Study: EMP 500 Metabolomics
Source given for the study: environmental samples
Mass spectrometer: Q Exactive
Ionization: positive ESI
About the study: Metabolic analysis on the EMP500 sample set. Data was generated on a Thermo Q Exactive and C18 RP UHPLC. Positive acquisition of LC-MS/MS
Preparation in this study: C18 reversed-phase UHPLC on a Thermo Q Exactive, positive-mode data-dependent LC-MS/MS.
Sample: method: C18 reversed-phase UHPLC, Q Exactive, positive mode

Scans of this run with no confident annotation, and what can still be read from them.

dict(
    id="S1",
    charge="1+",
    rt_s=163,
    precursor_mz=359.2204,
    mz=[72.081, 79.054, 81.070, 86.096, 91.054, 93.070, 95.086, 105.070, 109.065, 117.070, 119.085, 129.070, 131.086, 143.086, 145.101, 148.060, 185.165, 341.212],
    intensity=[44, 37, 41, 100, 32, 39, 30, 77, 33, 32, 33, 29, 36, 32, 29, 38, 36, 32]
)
Small ions: 148.060 C5H10NO4+, 145.101 C11H13+, 143.086 C11H11+, 131.086 C10H11+, 129.070 C10H9+, 119.085 C9H11+, 117.070 C9H9+, 109.065 C7H9O+, 105.070 C8H9+, 95.086 C7H11+, 93.070 C7H9+, 91.054 C7H7+, 86.096 C5H12N+, 81.070 C6H9+, 79.054 C6H7+, 72.081 C4H10N+.

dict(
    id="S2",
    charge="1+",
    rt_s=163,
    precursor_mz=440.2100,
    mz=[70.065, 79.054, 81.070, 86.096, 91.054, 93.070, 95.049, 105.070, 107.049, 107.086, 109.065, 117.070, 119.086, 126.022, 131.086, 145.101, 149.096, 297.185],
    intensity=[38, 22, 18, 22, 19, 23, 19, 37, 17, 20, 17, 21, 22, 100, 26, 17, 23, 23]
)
Formula candidates: C22H34NO6S+ (score 0.87, explains 100%). The first would be C22H33NO6S as [M+H]+. Assuming C22H34NO6S+: fragment formulas: 297.185 C20H25O2+, 149.096 C10H13O+, 145.101 C11H13+, 131.086 C10H11+, 126.022 C2H8NO3S+, 119.086 C9H11+, 117.070 C9H9+, 109.065 C7H9O+, 107.086 C8H11+, 107.049 C7H7O+, 105.070 C8H9+, 95.049 C6H7O+, 93.070 C7H9+, 91.054 C7H7+, 86.096 C5H12N+, 81.070 C6H9+, 79.054 C6H7+, 70.065 C4H8N+.

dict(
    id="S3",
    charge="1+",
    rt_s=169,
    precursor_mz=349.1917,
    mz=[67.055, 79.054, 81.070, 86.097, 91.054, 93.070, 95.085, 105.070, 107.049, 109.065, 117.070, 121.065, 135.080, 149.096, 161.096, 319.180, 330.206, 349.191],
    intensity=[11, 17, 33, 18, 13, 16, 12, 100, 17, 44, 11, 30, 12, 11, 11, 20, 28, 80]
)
Small ions: 149.096 C10H13O+, 135.080 C9H11O+, 121.065 C8H9O+, 117.070 C9H9+, 109.065 C7H9O+, 107.049 C7H7O+, 105.070 C8H9+, 95.085 C7H11+, 93.070 C7H9+, 91.054 C7H7+, 86.097 C5H12N+, 81.070 C6H9+, 79.054 C6H7+, 67.055 C5H7+. Formula candidates: C22H25N2O2+ (score 0.09, explains 90%).

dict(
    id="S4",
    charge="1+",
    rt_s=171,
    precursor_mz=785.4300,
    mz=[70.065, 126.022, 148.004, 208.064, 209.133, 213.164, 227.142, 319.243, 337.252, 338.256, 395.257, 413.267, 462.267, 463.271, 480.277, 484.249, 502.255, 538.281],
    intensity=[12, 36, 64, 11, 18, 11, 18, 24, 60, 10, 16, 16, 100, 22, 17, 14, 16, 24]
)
Small ions: 70.065 C4H8N+.

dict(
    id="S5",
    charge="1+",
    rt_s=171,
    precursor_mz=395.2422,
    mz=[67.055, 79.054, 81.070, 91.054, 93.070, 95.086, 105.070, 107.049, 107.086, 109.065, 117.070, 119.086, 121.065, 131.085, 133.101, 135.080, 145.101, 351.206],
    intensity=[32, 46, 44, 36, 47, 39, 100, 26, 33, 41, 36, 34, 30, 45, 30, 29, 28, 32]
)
Small ions: 145.101 C11H13+, 135.080 C9H11O+, 133.101 C10H13+, 131.085 C10H11+, 121.065 C8H9O+, 119.086 C9H11+, 117.070 C9H9+, 109.065 C7H9O+, 107.086 C8H11+, 107.049 C7H7O+, 105.070 C8H9+, 95.086 C7H11+, 93.070 C7H9+, 91.054 C7H7+, 81.070 C6H9+, 79.054 C6H7+, 67.055 C5H7+.

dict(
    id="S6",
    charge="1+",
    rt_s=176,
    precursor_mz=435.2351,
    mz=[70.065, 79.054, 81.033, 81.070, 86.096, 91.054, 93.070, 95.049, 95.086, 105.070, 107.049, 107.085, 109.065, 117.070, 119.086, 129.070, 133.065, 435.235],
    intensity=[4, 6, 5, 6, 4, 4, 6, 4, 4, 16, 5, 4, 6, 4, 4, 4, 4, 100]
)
Small ions: 129.070 C10H9+, 119.086 C9H11+, 117.070 C9H9+, 109.065 C7H9O+, 107.085 C8H11+, 107.049 C7H7O+, 105.070 C8H9+, 95.086 C7H11+, 95.049 C6H7O+, 93.070 C7H9+, 91.054 C7H7+, 86.096 C5H12N+, 81.070 C6H9+, 81.033 C5H5O+, 79.054 C6H7+, 70.065 C4H8N+.

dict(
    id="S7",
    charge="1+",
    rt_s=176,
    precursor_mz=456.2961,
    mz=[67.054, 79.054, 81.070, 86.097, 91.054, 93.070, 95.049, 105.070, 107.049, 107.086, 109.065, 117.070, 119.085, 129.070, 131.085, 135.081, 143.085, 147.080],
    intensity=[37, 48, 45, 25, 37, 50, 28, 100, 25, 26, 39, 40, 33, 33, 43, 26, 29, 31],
    annotation=["C5H7+", "C6H7+", "C6H9+", "", "C7H7+", "C7H9+", "C6H7O+", "C8H9+", "C7H7O+", "C8H11+", "C7H9O+", "C9H9+", "C9H11+", "C10H9+", "C10H11+", "C9H11O+", "C11H11+", "C10H11O+"]
)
Ion formula probably C24H42NO7+. (p = 0.75)

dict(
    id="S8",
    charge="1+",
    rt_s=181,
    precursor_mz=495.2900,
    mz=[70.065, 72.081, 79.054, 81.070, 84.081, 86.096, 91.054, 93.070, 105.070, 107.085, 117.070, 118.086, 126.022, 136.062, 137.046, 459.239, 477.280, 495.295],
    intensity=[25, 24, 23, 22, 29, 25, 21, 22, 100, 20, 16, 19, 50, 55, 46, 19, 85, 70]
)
Mass differences fit H2O to 477.280. Small ions: 137.046 C5H5N4O+, 136.062 C5H6N5+, 118.086 C5H12NO2+, 117.070 C9H9+, 107.085 C8H11+, 105.070 C8H9+, 93.070 C7H9+, 91.054 C7H7+, 86.096 C5H12N+, 84.081 C5H10N+, 81.070 C6H9+, 79.054 C6H7+, 72.081 C4H10N+, 70.065 C4H8N+. Formula candidates: C22H36N10NaO2+ (score 0.08, explains 96%).

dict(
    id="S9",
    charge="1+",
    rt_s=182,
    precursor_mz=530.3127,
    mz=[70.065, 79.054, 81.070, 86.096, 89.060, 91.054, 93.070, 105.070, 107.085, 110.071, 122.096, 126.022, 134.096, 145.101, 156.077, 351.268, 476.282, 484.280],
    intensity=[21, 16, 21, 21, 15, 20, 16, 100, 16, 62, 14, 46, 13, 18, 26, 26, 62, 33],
    annotation=["C4H8N+", "C6H7+", "C6H9+", "C5H12N+", "", "C7H7+", "C7H9+", "C8H9+", "C8H11+", "", "C8H12N+", "C2H8NO3S+", "C9H12N+", "C11H13+", "", "C25H35O+", "C27H42NO4S+ loss of 3 H2O", ""]
)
Likely formula C27H47NO7S ([M+H]+, ion C27H48NO7S+). This scan alone may not settle the call. (p = 0.73).
Structure candidates for C27H47NO7S [M+H]+, most likely first: CC(CCC(=O)NC(CO)CS(=O)(=O)O)C1CCC2C3CCC4CC(O)CCC4(C)C3CC(O)C12C (9%); CC(CCC(=O)NC(CO)CS(=O)(=O)O)C1CCC2C3C(O)CC4CC(O)CCC4(C)C3CCC12C (in silico) (8%); CC(CCC(=O)NCC(O)CS(=O)(=O)O)C1CCC2C3C(O)CC4CC(O)CCC4(C)C3CCC12C (in silico) (3%); something else (80%)

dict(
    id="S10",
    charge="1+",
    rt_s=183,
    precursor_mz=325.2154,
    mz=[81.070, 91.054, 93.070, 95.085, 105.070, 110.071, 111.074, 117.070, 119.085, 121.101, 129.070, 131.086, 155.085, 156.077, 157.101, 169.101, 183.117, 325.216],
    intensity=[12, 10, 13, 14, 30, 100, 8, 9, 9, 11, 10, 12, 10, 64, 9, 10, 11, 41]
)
Composition C22H29O2+; not identified further.

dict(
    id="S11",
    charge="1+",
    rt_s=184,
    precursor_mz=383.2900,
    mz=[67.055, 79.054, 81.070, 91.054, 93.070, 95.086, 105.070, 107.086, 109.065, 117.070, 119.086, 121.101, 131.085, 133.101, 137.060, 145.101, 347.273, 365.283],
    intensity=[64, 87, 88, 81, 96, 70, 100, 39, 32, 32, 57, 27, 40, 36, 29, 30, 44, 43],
    annotation=["C5H7+", "C6H7+", "C6H9+", "C7H7+", "C7H9+", "C7H11+", "C8H9+", "C8H11+", "C7H9O+", "C9H9+", "C9H11+", "C9H13+", "C10H11+", "C10H13+", "C8H9O2+", "C11H13+", "", ""]
)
Ion formula probably C21H39N2O4+. Another ion of the same compound would help confirm this. (p = 0.59)

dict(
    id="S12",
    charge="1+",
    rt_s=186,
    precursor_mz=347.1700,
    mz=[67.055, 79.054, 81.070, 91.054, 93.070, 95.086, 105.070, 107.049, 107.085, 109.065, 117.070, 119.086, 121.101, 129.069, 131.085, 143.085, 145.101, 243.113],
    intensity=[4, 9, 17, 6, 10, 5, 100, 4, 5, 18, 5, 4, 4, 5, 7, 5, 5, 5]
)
Formula candidates: C16H27O8+ (score 0.85, explains 96%); C17H31O3S2+ (score 0.10, explains 96%). The first would be C16H26O8 as [M+H]+. Assuming C16H27O8+: main product ions: 145.101 C11H13+, 143.085 C11H11+, 131.085 C10H11+, 129.069 C10H9+, 121.101 C9H13+, 119.086 C9H11+, 117.070 C9H9+, 109.065 C7H9O+, 107.085 C8H11+, 107.049 C7H7O+, 105.070 C8H9+, 95.086 C7H11+, 93.070 C7H9+, 91.054 C7H7+, 81.070 C6H9+, 79.054 C6H7+, 67.055 C5H7+.

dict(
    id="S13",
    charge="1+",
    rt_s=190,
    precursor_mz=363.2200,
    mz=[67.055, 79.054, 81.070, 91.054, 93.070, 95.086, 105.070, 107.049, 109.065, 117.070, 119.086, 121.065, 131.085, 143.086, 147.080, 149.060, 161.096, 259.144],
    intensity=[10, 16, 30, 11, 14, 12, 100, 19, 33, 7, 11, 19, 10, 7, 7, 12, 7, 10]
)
Small ions: 143.086 C11H11+, 131.085 C10H11+, 121.065 C8H9O+, 119.086 C9H11+, 117.070 C9H9+, 109.065 C7H9O+, 107.049 C7H7O+, 105.070 C8H9+, 95.086 C7H11+, 93.070 C7H9+, 91.054 C7H7+, 81.070 C6H9+, 79.054 C6H7+, 67.055 C5H7+. Formula candidates: C18H35O5S+ (score 0.17, explains 96%).

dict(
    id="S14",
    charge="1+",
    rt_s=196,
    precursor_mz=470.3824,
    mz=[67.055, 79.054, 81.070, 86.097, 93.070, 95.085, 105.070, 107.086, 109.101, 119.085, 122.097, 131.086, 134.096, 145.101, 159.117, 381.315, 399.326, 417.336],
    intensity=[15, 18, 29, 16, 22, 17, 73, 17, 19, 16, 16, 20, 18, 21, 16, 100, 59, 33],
    annotation=["C5H7+", "C6H7+", "C6H9+", "", "C7H9+", "C7H11+", "C8H9+", "C8H11+", "C8H13+", "C9H11+", "", "C10H11+", "", "C11H13+", "C12H15+", "C27H41O+ loss of H11NO4", "C27H43O2+ loss of H9NO3", "C27H45O3+ loss of 2 H2O + NH3"]
)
Ion formula probably C27H52NO5+. This scan alone may not settle the call. (p = 0.81)

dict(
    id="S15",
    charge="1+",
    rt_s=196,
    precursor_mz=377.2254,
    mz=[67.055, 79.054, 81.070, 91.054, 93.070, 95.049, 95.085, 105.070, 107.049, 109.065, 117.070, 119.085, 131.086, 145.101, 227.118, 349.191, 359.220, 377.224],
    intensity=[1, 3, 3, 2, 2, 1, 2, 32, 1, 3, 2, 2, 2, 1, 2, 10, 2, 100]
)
Small ions: 131.086 C10H11+, 119.085 C9H11+, 117.070 C9H9+, 109.065 C7H9O+, 105.070 C8H9+, 95.085 C7H11+, 93.070 C7H9+, 91.054 C7H7+, 81.070 C6H9+, 79.054 C6H7+.

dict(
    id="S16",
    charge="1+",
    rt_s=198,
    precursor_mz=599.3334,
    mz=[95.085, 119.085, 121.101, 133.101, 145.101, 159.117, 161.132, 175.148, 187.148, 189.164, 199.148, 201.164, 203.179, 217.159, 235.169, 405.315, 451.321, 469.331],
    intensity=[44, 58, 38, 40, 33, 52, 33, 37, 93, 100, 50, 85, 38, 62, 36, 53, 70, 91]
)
Small ions: 161.132 C12H17+, 159.117 C12H15+, 145.101 C11H13+, 133.101 C10H13+, 121.101 C9H13+, 119.085 C9H11+, 95.085 C7H11+. Formula candidates: C31H52O9P+ (score 0.31, explains 100%); C36H48NaO6+ (score 0.08, explains 100%).

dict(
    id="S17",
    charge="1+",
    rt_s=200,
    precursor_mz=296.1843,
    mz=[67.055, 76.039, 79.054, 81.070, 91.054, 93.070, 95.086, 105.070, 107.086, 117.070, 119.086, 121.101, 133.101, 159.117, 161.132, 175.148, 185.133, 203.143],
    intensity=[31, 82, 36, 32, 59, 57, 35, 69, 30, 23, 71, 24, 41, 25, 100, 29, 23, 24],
    annotation=["C5H7+", "C2H6NO2+", "C6H7+", "C6H9+", "C7H7+", "C7H9+", "C7H11+", "C8H9+", "C8H11+", "C9H9+", "C9H11+", "C9H13+", "C10H13+", "C12H15+", "C12H17+", "C13H19+", "C14H17+", "C14H19O+ loss of C2H7NO3"]
)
Tentatively the lipid FA 14:3;O amide of glycine (C16H25NO4, [M+H]+). (p = 0.64)

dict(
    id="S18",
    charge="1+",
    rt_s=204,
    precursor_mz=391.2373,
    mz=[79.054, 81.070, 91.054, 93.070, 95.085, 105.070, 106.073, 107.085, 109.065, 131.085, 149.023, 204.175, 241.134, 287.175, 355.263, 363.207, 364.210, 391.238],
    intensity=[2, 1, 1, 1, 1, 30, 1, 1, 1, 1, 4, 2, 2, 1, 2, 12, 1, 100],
    annotation=["C6H7+", "C6H9+", "", "", "", "C8H9+", "", "", "", "", "", "C14H22N+", "C15H17N2O+", "", "", "C23H27N2O2+ loss of C2H4", "", "C25H31N2O2+ precursor"]
)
Ion formula probably C25H31N2O2+. (p = 0.52)

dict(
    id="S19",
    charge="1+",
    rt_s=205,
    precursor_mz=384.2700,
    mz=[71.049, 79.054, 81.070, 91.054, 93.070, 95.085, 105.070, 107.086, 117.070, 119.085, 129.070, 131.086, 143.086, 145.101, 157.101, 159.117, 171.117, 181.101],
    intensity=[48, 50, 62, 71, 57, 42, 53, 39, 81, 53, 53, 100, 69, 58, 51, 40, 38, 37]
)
Small ions: 171.117 C13H15+, 159.117 C12H15+, 157.101 C12H13+, 145.101 C11H13+, 143.086 C11H11+, 131.086 C10H11+, 129.070 C10H9+, 119.085 C9H11+, 117.070 C9H9+, 107.086 C8H11+, 105.070 C8H9+, 95.085 C7H11+, 93.070 C7H9+, 91.054 C7H7+, 81.070 C6H9+, 79.054 C6H7+, 71.049 C4H7O+.

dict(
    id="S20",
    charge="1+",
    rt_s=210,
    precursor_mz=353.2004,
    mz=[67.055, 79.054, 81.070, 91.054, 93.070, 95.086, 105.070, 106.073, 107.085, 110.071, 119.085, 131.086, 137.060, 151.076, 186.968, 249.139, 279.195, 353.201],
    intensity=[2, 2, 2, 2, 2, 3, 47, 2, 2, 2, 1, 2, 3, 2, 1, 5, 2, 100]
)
Small ions: 105.070 C8H9+, 95.086 C7H11+, 81.070 C6H9+, 79.054 C6H7+. Formula candidates: C25H25N2+ (score 0.42, explains 72%); C17H29N4O2S+ (score 0.25, explains 92%).

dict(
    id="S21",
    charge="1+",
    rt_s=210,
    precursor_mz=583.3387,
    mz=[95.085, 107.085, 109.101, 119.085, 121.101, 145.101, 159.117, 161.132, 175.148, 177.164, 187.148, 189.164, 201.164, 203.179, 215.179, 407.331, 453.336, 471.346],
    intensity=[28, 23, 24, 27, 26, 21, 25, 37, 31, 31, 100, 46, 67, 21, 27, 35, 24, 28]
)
Formula candidates: C31H52O8P+ (score 0.51, explains 100%). The first would be C31H51O8P as [M+H]+. Assuming C31H52O8P+: fragments: 471.346 C30H47O4+, 453.336 C30H45O3+, 407.331 C29H43O+, 215.179 C16H23+, 203.179 C15H23+, 201.164 C15H21+, 189.164 C14H21+, 187.148 C14H19+, 177.164 C13H21+, 175.148 C13H19+, 161.132 C12H17+, 159.117 C12H15+, 145.101 C11H13+, 121.101 C9H13+, 119.085 C9H11+, 109.101 C8H13+, 107.085 C8H11+, 95.085 C7H11+.

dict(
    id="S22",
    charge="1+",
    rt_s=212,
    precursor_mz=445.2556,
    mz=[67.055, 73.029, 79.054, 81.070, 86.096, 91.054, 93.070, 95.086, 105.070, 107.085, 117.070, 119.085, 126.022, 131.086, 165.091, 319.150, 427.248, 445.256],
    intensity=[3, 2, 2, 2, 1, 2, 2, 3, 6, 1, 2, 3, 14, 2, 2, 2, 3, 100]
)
Small ions: 165.091 C10H13O2+, 131.086 C10H11+, 119.085 C9H11+, 117.070 C9H9+, 107.085 C8H11+, 105.070 C8H9+, 95.086 C7H11+, 93.070 C7H9+, 91.054 C7H7+, 86.096 C5H12N+, 81.070 C6H9+, 79.054 C6H7+, 73.029 C3H5O2+, 67.055 C5H7+.

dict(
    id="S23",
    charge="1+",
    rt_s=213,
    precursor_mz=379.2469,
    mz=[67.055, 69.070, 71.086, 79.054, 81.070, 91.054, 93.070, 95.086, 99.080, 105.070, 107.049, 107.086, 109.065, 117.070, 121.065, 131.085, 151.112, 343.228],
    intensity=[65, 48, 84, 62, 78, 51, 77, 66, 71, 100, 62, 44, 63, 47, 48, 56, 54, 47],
    annotation=["C5H7+", "C5H9+", "C5H11+", "C6H7+", "C6H9+", "C7H7+", "C7H9+", "C7H11+", "C6H11O+", "C8H9+", "C7H7O+", "C8H11+", "C7H9O+", "C9H9+", "C8H9O+", "C10H11+", "C10H15O+", "C22H31O3+ loss of 2 H2O"]
)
Likely formula C22H34O5 ([M+H]+, ion C22H35O5+). (p = 0.81)

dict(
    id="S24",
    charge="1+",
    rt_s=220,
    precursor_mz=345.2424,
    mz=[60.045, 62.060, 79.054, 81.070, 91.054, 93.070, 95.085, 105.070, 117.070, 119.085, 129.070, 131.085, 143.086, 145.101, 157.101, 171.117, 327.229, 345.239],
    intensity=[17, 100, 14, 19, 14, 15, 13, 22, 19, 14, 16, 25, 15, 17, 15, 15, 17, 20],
    annotation=["", "", "C6H7+", "C6H9+", "C7H7+", "C7H9+", "C7H11+", "C8H9+", "C9H9+", "C9H11+", "C10H9+", "C10H11+", "C11H11+", "C11H13+", "C12H13+", "C13H15+", "", "C22H33O3+ precursor"]
)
Composition C22H33O3+; not identified further. (p = 0.97)

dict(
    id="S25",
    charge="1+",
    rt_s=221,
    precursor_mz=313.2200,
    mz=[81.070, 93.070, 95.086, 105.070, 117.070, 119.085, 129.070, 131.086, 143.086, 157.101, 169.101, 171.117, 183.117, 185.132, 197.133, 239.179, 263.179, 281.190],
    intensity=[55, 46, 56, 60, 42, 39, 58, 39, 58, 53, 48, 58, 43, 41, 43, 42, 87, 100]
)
Small ions: 105.070 C8H9+, 95.086 C7H11+, 93.070 C7H9+, 81.070 C6H9+.
